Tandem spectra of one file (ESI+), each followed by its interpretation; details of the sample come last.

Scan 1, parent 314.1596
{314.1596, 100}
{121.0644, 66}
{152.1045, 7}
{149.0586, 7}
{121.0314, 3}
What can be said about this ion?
The ion is C15H24NO6+. This scan alone may not settle the call. Eluted at 30 s.
Fragment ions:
  314.1596 = C15H24NO6+ (precursor)
  149.0586 = C9H9O2+
  121.0644 = C8H9O+

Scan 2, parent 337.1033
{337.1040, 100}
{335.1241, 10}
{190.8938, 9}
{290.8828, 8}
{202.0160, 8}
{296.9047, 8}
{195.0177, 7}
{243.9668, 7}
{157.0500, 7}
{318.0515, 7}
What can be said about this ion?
Tentative composition C16H21N2O2S2+. This scan alone may not settle the call. Eluted at 31 s.

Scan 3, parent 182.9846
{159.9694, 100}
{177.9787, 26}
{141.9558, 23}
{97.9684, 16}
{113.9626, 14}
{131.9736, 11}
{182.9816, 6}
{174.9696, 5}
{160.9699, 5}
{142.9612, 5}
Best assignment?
Reads as inorganic or metal-containing ion. Eluted at 35 s.

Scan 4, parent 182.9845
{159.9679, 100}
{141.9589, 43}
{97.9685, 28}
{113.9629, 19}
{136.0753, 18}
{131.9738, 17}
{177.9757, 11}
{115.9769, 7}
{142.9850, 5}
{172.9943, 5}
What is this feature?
Reads as inorganic or metal-containing ion. Eluted at 36 s.

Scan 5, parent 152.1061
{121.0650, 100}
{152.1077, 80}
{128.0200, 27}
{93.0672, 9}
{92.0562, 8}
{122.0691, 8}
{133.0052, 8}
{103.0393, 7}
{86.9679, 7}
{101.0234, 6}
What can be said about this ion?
The ion is C9H14NO+. This scan alone may not settle the call. Eluted at 36 s.
Fragment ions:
  152.1077 = C9H14NO+ (precursor)
  121.0650 = C8H9O+ (CH5N lost)

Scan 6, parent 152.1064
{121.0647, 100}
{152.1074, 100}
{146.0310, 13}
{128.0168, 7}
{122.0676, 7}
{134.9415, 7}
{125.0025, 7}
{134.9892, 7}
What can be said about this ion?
The ion is C9H14NO+. This scan alone may not settle the call. Eluted at 37 s.
Fragment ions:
  152.1074 = C9H14NO+ (precursor)
  121.0647 = C8H9O+ (CH5N lost)

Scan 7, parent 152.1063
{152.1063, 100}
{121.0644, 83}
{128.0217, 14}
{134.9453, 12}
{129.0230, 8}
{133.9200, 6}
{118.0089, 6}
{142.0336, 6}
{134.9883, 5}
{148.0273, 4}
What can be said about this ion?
The ion is C9H14NO+. This scan alone may not settle the call. Eluted at 39 s.
Fragment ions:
  152.1063 = C9H14NO+ (precursor)
  121.0644 = C8H9O+ (CH5N lost)

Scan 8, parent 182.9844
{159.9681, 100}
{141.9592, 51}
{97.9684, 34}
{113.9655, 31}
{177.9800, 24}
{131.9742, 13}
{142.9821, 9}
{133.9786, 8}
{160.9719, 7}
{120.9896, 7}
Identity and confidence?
Reads as inorganic or metal-containing ion. Eluted at 39 s.

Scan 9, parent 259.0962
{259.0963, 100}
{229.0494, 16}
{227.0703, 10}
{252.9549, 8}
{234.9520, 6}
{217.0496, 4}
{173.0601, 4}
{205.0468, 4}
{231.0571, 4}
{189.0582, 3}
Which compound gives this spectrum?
The ion is C15H15O4+. Eluted at 40 s.

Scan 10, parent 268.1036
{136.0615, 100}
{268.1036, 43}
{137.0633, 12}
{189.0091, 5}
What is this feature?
[M+H]+ of C10H13N5O4, probably Adenosine, Nc1ncnc2c1ncn2C1OC(CO)C(O)C1O. This scan alone may not settle the call. Eluted at 40 s.
Structure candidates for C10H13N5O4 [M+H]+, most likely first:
  Adenosine, Nc1ncnc2c1ncn2C1OC(CO)C(O)C1O (0.70)
  not listed (0.30)
Fragment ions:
  268.1036 = C10H14N5O4+ (precursor)
  136.0615 = C5H6N5+ protonated adenine

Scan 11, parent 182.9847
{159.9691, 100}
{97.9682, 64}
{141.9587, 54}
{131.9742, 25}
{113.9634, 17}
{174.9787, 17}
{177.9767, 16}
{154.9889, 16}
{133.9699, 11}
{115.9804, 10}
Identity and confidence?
Reads as inorganic or metal-containing ion. Eluted at 40 s.

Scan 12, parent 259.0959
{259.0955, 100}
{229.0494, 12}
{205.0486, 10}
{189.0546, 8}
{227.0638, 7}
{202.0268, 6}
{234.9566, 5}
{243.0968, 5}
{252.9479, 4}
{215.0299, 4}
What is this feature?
Likely formula C15H14O4 ([M+H]+, ion C15H15O4+). Eluted at 41 s.

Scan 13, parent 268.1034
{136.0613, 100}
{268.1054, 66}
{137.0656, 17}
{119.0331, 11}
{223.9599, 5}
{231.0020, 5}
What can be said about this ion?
[M+H]+ of C10H13N5O4, probably Adenosine, Nc1ncnc2c1ncn2C1OC(CO)C(O)C1O. Eluted at 41 s.
Structure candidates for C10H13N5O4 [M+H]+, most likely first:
  Adenosine, Nc1ncnc2c1ncn2C1OC(CO)C(O)C1O (0.73)
  not listed (0.27)
Fragment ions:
  268.1054 = C10H14N5O4+ (precursor)
  136.0613 = C5H6N5+ protonated adenine
  119.0331 = C4H7O4+

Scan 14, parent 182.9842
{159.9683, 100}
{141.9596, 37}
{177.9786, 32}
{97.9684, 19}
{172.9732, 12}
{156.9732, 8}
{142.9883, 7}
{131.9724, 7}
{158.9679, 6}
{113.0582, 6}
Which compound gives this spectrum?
Reads as inorganic or metal-containing ion. Eluted at 41 s.

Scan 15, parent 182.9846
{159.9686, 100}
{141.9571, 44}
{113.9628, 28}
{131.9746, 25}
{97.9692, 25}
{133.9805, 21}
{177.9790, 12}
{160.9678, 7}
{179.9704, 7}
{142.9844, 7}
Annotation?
Reads as inorganic or metal-containing ion. Eluted at 42 s.

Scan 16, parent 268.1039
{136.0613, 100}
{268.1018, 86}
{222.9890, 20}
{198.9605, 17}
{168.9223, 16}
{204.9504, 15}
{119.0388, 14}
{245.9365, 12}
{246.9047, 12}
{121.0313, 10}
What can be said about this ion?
Likely formula C10H13N5O4 ([M+H]+, ion C10H14N5O4+). Eluted at 42 s.

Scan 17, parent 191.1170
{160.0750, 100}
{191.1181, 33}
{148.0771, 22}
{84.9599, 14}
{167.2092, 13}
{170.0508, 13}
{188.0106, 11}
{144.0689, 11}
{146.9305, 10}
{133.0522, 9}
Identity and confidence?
Likely formula C11H14N2O ([M+H]+, ion C11H15N2O+). Class: Indoles and derivatives. Eluted at 43 s.
Structure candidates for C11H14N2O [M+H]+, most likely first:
  N-Methylserotonin, CNCCc1c[nH]c2ccc(O)cc12 (0.38)
  Norpsilocin, CNCCc1c[nH]c2cccc(O)c12 (0.14)
  alline, CN1CCC2(O)c3ccccc3NC12 (0.04)
  not listed (0.44)
Fragment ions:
  191.1181 = C11H15N2O+ (precursor)
  160.0750 = C10H10NO+ (CH5N lost)

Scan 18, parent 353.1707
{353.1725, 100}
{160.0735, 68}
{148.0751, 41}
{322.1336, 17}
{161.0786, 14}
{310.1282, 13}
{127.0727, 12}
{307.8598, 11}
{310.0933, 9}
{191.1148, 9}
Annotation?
Tentatively CNCCc1c[nH]c2ccc(OC3OC(CO)C(O)C(O)C3O)cc12 or a related isomer (C17H24N2O6, [M+H]+). This scan alone may not settle the call. Eluted at 44 s.
Structure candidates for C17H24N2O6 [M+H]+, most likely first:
  CNCCc1c[nH]c2ccc(OC3OC(CO)C(O)C(O)C3O)cc12 (0.58)
  CNCCc1c[nH]c2cc(OC3OC(CO)C(O)C(O)C3O)ccc12 (in silico) (0.03)
  not listed (0.39)
Fragment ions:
  353.1725 = C17H25N2O6+ (precursor)
  310.1282 = C15H20NO6+ (C2H5N lost)
  148.0751 = C9H10NO+

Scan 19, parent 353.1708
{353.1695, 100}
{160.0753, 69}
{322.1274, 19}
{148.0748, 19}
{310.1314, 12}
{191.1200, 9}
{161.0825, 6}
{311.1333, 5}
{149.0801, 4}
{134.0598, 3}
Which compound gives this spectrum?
Tentatively CNCCc1c[nH]c2ccc(OC3OC(CO)C(O)C(O)C3O)cc12 or a related isomer (C17H24N2O6, [M+H]+). Eluted at 46 s.
Structure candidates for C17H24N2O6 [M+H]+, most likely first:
  CNCCc1c[nH]c2ccc(OC3OC(CO)C(O)C(O)C3O)cc12 (0.61)
  CNCCc1c[nH]c2cc(OC3OC(CO)C(O)C(O)C3O)ccc12 (in silico) (0.03)
  not listed (0.36)
Fragment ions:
  353.1695 = C17H25N2O6+ (precursor)
  322.1274 = C16H20NO6+ (CH5N lost)
  160.0753 = C10H10NO+
  148.0748 = C9H10NO+
  134.0598 = C8H8NO+

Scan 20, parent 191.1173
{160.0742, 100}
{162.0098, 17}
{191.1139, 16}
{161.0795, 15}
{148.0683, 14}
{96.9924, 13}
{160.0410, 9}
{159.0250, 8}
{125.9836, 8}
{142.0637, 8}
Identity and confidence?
Likely formula C11H14N2O ([M+H]+, ion C11H15N2O+). This scan alone may not settle the call. Eluted at 46 s.
Structure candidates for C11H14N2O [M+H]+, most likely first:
  N-Methylserotonin, CNCCc1c[nH]c2ccc(O)cc12 (0.35)
  Norpsilocin, CNCCc1c[nH]c2cccc(O)c12 (0.15)
  alline, CN1CCC2(O)c3ccccc3NC12 (0.06)
  not listed (0.44)
Fragment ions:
  160.0742 = C10H10NO+ (CH5N lost)
  142.0637 = C10H8N+ (CH7NO lost)

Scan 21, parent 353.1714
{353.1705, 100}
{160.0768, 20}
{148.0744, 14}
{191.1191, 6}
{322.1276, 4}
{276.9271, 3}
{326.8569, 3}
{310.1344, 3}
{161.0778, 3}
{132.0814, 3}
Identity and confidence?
Tentatively CNCCc1c[nH]c2ccc(OC3OC(CO)C(O)C(O)C3O)cc12 or a related isomer (C17H24N2O6, [M+H]+). This scan alone may not settle the call. Eluted at 47 s.
Structure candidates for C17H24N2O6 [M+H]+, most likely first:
  CNCCc1c[nH]c2ccc(OC3OC(CO)C(O)C(O)C3O)cc12 (0.58)
  CNCCc1c[nH]c2cc(OC3OC(CO)C(O)C(O)C3O)ccc12 (in silico) (0.03)
  not listed (0.39)
Fragment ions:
  353.1705 = C17H25N2O6+ (precursor)
  322.1276 = C16H20NO6+ (CH5N lost)
  191.1191 = C11H15N2O+
  160.0768 = C10H10NO+
  148.0744 = C9H10NO+
  132.0814 = C9H10N+

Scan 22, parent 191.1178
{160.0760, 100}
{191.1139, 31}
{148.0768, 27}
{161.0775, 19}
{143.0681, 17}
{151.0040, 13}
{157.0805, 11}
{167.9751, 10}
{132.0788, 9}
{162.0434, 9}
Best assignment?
Likely formula C11H14N2O ([M+H]+, ion C11H15N2O+). Class: Indoles and derivatives. This scan alone may not settle the call. Eluted at 47 s.
Structure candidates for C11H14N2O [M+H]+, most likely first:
  N-Methylserotonin, CNCCc1c[nH]c2ccc(O)cc12 (0.22)
  Norpsilocin, CNCCc1c[nH]c2cccc(O)c12 (0.06)
  alline, CN1CCC2(O)c3ccccc3NC12 (0.04)
  not listed (0.68)
Fragment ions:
  160.0760 = C10H10NO+ (CH5N lost)
  148.0768 = C9H10NO+ (C2H5N lost)

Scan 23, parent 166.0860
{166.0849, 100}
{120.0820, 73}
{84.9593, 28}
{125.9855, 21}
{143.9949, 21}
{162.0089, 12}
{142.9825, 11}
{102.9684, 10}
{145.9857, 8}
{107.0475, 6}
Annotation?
C9H11NO2, seen as [M+H]+; assigned to Phenylalanine, NC(Cc1ccccc1)C(=O)O. Eluted at 48 s.

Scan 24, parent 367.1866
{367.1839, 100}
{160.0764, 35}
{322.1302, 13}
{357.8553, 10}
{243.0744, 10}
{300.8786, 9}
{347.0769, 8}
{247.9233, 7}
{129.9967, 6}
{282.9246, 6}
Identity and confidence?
The ion is C18H27N2O6+. This scan alone may not settle the call. Eluted at 49 s.

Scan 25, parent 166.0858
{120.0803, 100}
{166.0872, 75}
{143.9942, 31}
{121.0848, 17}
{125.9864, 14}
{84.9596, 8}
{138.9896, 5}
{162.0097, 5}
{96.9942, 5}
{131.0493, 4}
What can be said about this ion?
C9H11NO2, seen as [M+H]+; assigned to Phenylalanine, NC(Cc1ccccc1)C(=O)O. This scan alone may not settle the call. Eluted at 49 s.
Structure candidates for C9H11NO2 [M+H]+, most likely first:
  Phenylalanine, NC(Cc1ccccc1)C(=O)O (0.92)
  not listed (0.08)
Fragment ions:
  166.0872 = C9H12NO2+ (precursor)
  131.0493 = C9H7O+ (H2O + NH3 lost)
  120.0803 = C8H10N+ phenylalanine immonium

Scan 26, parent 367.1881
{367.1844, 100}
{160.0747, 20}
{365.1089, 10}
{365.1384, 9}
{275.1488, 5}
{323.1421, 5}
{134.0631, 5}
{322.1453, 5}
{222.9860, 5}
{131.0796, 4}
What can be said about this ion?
The ion is C18H27N2O6+. This scan alone may not settle the call. Eluted at 50 s.

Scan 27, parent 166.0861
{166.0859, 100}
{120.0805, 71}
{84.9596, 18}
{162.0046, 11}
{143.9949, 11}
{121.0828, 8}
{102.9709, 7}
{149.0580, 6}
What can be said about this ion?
[M+H]+ of C9H11NO2, probably Phenylalanine, NC(Cc1ccccc1)C(=O)O. This scan alone may not settle the call. Eluted at 52 s.
Structure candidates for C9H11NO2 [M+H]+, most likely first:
  Phenylalanine, NC(Cc1ccccc1)C(=O)O (0.82)
  not listed (0.18)
Fragment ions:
  166.0859 = C9H12NO2+ (precursor)
  120.0805 = C8H10N+ phenylalanine immonium

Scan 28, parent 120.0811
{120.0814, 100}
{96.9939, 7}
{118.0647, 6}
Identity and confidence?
Tentative composition C8H10N+. Eluted at 53 s.

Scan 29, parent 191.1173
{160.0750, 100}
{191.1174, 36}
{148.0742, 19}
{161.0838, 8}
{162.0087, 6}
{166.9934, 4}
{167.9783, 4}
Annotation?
Likely formula C11H14N2O ([M+H]+, ion C11H15N2O+). This scan alone may not settle the call. Eluted at 54 s.
Structure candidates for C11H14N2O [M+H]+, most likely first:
  N-Methylserotonin, CNCCc1c[nH]c2ccc(O)cc12 (0.22)
  Norpsilocin, CNCCc1c[nH]c2cccc(O)c12 (0.06)
  alline, CN1CCC2(O)c3ccccc3NC12 (0.04)
  not listed (0.68)
Fragment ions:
  191.1174 = C11H15N2O+ (precursor)
  160.0750 = C10H10NO+ (CH5N lost)
  148.0742 = C9H10NO+ (C2H5N lost)

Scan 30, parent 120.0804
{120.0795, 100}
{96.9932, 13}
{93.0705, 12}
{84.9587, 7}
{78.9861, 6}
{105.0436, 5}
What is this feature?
Tentative composition C8H10N+. This scan alone may not settle the call. Eluted at 54 s.

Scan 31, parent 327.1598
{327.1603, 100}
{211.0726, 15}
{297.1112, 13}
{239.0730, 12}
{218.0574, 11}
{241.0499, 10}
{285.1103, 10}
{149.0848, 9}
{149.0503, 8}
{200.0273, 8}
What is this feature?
Tentative composition C20H23O4+. Eluted at 54 s.

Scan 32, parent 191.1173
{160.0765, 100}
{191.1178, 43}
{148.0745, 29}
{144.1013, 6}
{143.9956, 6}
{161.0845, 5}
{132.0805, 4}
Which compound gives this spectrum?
[M+H]+ of C11H14N2O, probably N-Methylserotonin, CNCCc1c[nH]c2ccc(O)cc12. Class: Indoles and derivatives. This scan alone may not settle the call. Eluted at 55 s.
Structure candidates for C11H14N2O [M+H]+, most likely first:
  N-Methylserotonin, CNCCc1c[nH]c2ccc(O)cc12 (0.73)
  not listed (0.27)
Fragment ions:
  191.1178 = C11H15N2O+ (precursor)
  160.0765 = C10H10NO+ (CH5N lost)
  148.0745 = C9H10NO+ (C2H5N lost)
  132.0805 = C9H10N+ (C2H5NO lost)

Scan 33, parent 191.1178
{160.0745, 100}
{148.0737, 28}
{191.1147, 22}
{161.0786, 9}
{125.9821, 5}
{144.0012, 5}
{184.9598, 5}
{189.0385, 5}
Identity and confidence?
Likely formula C11H14N2O ([M+H]+, ion C11H15N2O+). This scan alone may not settle the call. Eluted at 57 s.
Structure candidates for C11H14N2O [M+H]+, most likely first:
  N-Methylserotonin, CNCCc1c[nH]c2ccc(O)cc12 (0.20)
  Norpsilocin, CNCCc1c[nH]c2cccc(O)c12 (0.06)
  alline, CN1CCC2(O)c3ccccc3NC12 (0.04)
  not listed (0.70)
Fragment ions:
  160.0745 = C10H10NO+ (CH5N lost)

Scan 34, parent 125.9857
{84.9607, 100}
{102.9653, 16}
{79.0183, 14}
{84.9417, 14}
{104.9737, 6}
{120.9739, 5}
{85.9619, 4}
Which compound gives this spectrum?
Reads as calcium adduct ion (CaC3H4NO2+). This scan alone may not settle the call. Eluted at 57 s.

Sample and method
Sample origin: Citrus sinensis
Instrument: maXis 4G
Preparation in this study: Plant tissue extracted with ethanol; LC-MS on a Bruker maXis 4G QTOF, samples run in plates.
Genotype: rootstock: Sour Orange
Strain: Parson Brown
Health: Sick
Material: Budwood
Hlb disease rating: 4
Title: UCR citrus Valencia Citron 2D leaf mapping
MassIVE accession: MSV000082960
